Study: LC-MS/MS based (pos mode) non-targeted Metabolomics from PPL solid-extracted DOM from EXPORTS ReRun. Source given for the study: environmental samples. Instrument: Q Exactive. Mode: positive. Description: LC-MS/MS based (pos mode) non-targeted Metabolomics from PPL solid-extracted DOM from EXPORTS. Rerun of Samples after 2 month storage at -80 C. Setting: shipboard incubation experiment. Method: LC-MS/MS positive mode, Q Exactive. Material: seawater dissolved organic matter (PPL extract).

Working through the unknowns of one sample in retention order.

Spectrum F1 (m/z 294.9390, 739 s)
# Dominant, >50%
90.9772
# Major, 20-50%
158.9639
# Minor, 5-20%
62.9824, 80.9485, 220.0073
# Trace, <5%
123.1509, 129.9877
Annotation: Reads as inorganic or metal-containing ion.

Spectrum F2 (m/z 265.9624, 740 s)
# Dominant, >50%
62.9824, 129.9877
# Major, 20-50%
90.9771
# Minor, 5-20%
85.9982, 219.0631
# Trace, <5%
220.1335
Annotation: Reads as inorganic or metal-containing ion.

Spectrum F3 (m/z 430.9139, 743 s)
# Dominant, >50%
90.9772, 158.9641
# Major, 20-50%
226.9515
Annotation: Probably not a sample metabolite as such: salt cluster ion, C6H6O12Na7+.

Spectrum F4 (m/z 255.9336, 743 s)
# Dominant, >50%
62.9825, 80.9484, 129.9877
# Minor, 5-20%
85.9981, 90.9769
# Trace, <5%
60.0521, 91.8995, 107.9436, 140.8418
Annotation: Reads as inorganic or metal-containing ion.

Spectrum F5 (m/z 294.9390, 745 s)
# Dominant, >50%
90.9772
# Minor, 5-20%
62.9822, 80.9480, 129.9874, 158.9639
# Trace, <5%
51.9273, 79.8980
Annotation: Reads as inorganic or metal-containing ion.

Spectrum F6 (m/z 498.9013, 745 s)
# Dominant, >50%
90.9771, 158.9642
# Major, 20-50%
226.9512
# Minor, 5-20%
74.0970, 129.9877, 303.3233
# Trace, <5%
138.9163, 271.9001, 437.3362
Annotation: Probably not a sample metabolite as such: salt cluster ion, C7H3O10F6Na6+.

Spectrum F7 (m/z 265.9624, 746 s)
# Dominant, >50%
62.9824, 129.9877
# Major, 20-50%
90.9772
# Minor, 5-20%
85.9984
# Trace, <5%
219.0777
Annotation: Reads as inorganic or metal-containing ion.

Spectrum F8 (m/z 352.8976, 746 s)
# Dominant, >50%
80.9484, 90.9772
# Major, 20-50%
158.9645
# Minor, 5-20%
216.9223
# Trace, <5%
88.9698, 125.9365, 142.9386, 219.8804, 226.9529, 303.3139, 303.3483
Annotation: Reads as inorganic or metal-containing ion.

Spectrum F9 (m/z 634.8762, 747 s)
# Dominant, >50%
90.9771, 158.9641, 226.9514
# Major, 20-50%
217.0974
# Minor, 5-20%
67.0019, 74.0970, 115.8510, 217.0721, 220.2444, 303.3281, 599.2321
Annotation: Reads as inorganic or metal-containing ion.

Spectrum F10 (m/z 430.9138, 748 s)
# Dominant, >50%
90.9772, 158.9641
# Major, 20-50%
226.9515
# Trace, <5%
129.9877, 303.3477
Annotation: Probably not a sample metabolite as such: salt cluster ion, C6H6O12Na7+.

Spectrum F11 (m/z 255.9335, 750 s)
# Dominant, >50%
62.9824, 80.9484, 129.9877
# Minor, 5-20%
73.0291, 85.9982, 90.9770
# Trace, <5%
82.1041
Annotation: Reads as inorganic or metal-containing ion.

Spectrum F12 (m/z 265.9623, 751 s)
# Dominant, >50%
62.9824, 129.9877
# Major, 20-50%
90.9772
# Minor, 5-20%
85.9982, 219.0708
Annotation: Reads as inorganic or metal-containing ion.

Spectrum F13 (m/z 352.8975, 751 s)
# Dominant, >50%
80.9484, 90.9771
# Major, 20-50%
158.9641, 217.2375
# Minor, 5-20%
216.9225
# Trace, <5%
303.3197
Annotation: Reads as inorganic or metal-containing ion.

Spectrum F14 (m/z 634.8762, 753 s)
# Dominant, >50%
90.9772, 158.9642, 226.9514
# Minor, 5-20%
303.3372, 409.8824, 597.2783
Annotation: Reads as inorganic or metal-containing ion.

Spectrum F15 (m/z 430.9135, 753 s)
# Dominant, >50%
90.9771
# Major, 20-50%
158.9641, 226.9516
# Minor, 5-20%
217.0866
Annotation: Probably not a sample metabolite as such: salt cluster ion, C6H6O12Na7+.

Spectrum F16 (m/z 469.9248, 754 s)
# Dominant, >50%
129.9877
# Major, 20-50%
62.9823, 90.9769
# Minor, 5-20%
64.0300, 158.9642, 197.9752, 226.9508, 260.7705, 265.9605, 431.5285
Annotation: Reads as inorganic or metal-containing ion.

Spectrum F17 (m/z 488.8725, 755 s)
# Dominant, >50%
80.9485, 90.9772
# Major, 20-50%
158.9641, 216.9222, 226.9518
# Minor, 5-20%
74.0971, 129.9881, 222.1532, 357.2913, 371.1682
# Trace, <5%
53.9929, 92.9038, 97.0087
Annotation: Reads as inorganic or metal-containing ion.

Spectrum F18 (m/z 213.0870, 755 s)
# Dominant, >50%
73.0290 [C3H5O2+ loss of C6H8N2O2], 141.0659 [C6H9N2O2+ loss of C3H4O2]
# Major, 20-50%
213.0875 [C9H13N2O4+ (precursor)]
# Minor, 5-20%
78.9406
# Trace, <5%
55.0348, 109.8761
Annotation: Ion C9H13N2O4+, likely [M+H]+ of C9H12N2O4; structure open.

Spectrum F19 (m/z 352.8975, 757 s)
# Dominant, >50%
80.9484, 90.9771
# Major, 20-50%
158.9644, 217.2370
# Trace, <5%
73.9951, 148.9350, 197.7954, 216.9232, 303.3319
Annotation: Reads as inorganic or metal-containing ion.

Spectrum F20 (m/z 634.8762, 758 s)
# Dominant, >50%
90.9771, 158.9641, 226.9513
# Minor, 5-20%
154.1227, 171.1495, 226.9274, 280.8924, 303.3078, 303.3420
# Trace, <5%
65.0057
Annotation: Reads as inorganic or metal-containing ion.

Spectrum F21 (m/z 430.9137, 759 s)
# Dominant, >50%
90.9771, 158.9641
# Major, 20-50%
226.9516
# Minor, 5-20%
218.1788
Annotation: Probably not a sample metabolite as such: salt cluster ion, C6H6O12Na7+.

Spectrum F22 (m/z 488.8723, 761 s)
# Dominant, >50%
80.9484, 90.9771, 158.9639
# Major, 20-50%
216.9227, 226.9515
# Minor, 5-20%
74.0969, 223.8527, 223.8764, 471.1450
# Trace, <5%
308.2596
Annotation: Reads as inorganic or metal-containing ion.
